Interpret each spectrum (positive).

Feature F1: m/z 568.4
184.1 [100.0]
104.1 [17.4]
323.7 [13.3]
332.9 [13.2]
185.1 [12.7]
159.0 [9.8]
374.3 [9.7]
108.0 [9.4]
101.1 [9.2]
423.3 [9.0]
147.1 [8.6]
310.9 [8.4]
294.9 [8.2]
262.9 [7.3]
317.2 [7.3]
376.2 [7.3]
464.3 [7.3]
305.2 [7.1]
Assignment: Fragment formulas: 184.1 C5H15NO4P+, 104.1 C5H14NO+. Ion formula probably C28H59NO6PS+. Elutes at 6.5 min.
Candidates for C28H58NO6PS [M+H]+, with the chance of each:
- CCCCCCCCCCCCCCCCCCSCC(COP(=O)([O-])OCC[N+](C)(C)C)OC(C)=O (43%)
- none of these (57%)

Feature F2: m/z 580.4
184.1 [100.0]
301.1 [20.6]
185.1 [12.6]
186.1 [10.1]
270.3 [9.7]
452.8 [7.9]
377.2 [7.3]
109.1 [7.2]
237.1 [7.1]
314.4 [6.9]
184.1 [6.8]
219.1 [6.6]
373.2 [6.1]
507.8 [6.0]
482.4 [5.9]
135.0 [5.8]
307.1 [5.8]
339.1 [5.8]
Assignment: Tentatively the lipid LPC 24:5 (C32H56NO7P, [M+H-H2O]+). Elutes at 6.8 min.

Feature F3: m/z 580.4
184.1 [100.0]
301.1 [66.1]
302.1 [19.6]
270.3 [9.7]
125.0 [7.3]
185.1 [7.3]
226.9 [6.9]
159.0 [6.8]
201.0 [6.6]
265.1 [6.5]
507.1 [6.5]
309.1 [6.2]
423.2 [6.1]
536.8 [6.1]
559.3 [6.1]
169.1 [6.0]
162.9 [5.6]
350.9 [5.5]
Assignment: Ion formula probably C32H55NO6P+. Elutes at 6.8 min.

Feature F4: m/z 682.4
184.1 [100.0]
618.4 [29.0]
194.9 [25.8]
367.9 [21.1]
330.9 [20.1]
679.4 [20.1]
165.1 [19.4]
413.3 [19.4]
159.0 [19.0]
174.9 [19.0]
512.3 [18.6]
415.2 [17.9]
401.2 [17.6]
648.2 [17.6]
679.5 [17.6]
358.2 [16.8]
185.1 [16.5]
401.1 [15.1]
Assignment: Ion formula probably C37H65NO8P+. Elutes at 6.9 min.

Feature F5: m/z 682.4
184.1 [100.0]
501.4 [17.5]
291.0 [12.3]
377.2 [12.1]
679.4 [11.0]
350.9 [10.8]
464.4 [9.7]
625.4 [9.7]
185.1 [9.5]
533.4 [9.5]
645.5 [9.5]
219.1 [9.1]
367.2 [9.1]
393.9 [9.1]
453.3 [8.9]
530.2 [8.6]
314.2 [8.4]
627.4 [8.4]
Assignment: Ion formula probably C37H65NO8P+. Elutes at 7.0 min.

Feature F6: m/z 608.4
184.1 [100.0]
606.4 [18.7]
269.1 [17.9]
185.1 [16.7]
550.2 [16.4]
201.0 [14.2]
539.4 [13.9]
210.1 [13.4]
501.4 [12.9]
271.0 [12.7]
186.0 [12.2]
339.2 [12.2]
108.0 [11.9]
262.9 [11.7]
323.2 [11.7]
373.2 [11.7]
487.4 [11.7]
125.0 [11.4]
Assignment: Tentatively the lipid LPC 26:5 (C34H60NO7P, [M+H-H2O]+). This scan alone may not settle the call. Elutes at 7.3 min.

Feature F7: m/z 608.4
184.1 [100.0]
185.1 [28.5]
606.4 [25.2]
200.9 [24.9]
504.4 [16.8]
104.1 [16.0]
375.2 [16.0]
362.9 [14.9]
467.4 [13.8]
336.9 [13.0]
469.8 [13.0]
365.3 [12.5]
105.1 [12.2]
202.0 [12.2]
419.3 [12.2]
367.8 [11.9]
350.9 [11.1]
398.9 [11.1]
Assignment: Ion formula probably C34H59NO6P+. This scan alone may not settle the call. Elutes at 7.4 min.

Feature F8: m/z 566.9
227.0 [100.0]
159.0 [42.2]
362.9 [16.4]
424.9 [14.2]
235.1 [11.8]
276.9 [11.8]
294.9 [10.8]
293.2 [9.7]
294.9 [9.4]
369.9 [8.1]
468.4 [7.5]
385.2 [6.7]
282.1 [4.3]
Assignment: Reads as inorganic or metal-containing ion. Elutes at 8.6 min.

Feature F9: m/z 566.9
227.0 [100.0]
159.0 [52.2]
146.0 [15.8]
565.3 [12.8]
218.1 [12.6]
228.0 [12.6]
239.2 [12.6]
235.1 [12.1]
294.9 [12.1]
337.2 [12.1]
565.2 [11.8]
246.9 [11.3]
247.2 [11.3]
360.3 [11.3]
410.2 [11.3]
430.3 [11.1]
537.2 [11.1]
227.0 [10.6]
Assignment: Reads as inorganic or metal-containing ion. This scan alone may not settle the call. Elutes at 9.1 min.

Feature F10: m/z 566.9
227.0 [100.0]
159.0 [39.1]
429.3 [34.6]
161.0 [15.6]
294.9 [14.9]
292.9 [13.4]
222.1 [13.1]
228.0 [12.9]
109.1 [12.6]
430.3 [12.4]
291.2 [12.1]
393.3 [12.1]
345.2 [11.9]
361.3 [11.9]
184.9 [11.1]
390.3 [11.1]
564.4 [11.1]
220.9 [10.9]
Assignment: Reads as inorganic or metal-containing ion. This scan alone may not settle the call. Elutes at 9.2 min.

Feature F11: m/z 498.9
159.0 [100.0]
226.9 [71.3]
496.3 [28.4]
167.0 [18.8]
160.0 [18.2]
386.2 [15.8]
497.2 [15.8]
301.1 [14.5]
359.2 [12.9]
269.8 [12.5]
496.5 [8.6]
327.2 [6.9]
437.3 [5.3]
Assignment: Reads as inorganic or metal-containing ion. This scan alone may not settle the call. Elutes at 9.2 min.

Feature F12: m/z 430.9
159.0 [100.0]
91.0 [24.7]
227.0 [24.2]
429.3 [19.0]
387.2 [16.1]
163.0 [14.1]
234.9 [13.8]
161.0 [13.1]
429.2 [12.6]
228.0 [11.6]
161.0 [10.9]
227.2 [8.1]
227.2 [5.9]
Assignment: Reads as inorganic or metal-containing ion. Elutes at 9.4 min.

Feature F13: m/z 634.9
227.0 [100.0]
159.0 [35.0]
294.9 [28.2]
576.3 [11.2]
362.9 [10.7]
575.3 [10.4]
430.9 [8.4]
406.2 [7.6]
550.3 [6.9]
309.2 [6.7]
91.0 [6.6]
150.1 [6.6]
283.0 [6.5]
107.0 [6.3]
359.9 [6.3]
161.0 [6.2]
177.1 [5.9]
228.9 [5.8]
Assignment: Reads as inorganic or metal-containing ion. This scan alone may not settle the call. Elutes at 9.5 min.

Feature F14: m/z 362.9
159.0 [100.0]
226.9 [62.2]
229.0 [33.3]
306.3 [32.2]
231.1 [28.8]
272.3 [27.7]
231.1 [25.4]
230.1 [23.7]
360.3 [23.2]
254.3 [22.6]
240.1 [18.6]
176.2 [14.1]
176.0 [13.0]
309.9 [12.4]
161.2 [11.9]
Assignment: Reads as inorganic or metal-containing ion. This scan alone may not settle the call. Elutes at 9.6 min.

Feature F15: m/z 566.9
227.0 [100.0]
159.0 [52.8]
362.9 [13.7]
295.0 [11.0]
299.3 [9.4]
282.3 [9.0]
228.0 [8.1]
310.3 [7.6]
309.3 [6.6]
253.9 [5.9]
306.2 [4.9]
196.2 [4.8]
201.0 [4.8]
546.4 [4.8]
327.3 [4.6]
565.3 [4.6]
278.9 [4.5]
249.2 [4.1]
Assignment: Reads as inorganic or metal-containing ion. This scan alone may not settle the call. Elutes at 9.7 min.

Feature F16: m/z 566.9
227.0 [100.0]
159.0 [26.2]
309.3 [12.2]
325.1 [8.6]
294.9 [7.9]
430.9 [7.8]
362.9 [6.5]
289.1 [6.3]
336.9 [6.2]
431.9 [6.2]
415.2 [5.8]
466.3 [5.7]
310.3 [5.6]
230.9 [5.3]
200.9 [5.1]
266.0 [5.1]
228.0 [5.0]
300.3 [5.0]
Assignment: Reads as inorganic or metal-containing ion. This scan alone may not settle the call. Elutes at 9.8 min.

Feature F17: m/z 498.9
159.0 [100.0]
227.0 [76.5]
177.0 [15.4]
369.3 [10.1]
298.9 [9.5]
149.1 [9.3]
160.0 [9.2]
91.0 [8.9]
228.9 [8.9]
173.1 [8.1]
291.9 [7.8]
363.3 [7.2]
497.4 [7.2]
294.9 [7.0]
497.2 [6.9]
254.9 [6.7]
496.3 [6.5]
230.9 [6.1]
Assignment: Reads as inorganic or metal-containing ion. Elutes at 9.8 min.

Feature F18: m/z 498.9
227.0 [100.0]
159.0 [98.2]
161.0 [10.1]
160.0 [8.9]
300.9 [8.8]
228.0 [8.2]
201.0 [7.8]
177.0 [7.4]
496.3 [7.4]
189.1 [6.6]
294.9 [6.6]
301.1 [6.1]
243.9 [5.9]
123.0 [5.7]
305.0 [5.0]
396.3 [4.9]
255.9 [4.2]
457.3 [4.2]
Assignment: Reads as inorganic or metal-containing ion. Elutes at 9.8 min.

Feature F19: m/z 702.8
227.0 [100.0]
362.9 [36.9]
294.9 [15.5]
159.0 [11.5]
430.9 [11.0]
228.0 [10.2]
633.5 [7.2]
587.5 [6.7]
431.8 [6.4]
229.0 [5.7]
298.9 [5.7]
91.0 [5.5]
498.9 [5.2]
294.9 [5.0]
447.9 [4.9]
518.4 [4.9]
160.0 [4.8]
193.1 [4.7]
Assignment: Reads as salt cluster ion (C7H9N2O21Na9K+). Elutes at 9.8 min.

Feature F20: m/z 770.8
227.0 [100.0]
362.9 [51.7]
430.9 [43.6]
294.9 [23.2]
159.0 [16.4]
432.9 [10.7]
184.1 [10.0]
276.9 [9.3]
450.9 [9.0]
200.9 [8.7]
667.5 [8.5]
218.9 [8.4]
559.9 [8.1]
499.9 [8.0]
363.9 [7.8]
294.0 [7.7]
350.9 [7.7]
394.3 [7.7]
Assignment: Reads as salt cluster ion (C8H13O23S2Na10+). This scan alone may not settle the call. Elutes at 9.8 min.

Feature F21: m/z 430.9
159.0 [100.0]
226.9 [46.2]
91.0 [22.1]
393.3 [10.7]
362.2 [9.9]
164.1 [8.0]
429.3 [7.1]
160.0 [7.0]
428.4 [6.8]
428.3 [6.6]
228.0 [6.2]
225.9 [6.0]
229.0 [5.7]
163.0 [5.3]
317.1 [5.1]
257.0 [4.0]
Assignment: Reads as inorganic or metal-containing ion. Elutes at 9.9 min.

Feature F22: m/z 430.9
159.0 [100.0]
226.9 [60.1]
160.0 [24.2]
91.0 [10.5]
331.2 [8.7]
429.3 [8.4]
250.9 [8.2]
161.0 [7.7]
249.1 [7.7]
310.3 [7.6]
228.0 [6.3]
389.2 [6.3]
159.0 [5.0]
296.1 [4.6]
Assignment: Reads as inorganic or metal-containing ion. Elutes at 9.9 min.

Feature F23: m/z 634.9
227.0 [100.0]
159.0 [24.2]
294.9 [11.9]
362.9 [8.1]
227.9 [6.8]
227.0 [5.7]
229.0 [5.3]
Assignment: Reads as inorganic or metal-containing ion. Elutes at 10.0 min.

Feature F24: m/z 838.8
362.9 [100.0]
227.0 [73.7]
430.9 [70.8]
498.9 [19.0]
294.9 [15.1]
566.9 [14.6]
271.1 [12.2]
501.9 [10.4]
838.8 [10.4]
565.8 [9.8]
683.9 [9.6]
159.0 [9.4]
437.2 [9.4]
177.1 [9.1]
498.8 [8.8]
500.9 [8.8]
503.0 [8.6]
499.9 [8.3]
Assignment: Reads as salt cluster ion (C9H11N2O25Na11K+). This scan alone may not settle the call. Elutes at 10.0 min.

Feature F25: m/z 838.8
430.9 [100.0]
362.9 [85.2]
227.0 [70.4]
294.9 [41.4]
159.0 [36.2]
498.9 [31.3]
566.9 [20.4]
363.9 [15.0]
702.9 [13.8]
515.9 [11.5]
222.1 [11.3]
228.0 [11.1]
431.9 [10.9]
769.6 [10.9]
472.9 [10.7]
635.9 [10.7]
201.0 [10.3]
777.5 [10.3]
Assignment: Reads as salt cluster ion (C9H11N2O25Na11K+). Elutes at 10.0 min.

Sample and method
Species: Acropora yongei
Instrument: maXis
Study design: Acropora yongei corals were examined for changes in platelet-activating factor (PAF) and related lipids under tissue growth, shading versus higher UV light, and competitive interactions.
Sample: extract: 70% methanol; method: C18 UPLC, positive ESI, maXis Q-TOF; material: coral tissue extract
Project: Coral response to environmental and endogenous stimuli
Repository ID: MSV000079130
